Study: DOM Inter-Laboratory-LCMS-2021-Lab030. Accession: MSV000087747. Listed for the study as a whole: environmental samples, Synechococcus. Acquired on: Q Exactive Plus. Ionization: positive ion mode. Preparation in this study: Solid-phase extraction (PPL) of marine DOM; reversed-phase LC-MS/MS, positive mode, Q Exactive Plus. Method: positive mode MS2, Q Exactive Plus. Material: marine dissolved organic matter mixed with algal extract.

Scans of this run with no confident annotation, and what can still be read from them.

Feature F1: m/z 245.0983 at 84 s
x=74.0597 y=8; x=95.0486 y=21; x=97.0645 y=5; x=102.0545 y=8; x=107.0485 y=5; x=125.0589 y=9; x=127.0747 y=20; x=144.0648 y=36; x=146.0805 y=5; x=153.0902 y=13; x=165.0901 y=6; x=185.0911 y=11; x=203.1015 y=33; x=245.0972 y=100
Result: Best ion formula, uncertain: C9H18NaO6+. The call may need more than this one scan.

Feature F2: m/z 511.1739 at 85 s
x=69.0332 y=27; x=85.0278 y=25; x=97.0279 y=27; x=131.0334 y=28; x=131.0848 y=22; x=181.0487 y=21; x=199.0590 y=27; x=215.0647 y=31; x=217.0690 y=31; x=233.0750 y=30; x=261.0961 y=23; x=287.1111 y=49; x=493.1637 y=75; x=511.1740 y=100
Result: Precursor loses H2O to 493.1637. Ranked ion formulas (unconfirmed): C19H31N2O14+, score 0.86. Assuming C19H31N2O14+: fragments: 493.1637 C19H29N2O13+, 287.1111 C13H19O7+, 261.0961 C11H17O7+, 233.0750 C8H13N2O6+, 217.0690 C9H13O6+, 215.0647 C8H11N2O5+, 199.0590 C9H11O5+, 181.0487 C9H9O4+, 131.0848 C10H11+, 131.0334 C5H7O4+, 97.0279 C5H5O2+, 85.0278 C4H5O2+, 69.0332 C4H5O+.

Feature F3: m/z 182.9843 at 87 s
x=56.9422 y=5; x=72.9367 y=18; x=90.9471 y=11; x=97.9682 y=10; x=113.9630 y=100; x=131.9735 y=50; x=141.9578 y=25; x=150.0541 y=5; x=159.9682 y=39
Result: Likely inorganic or metal-containing ion.
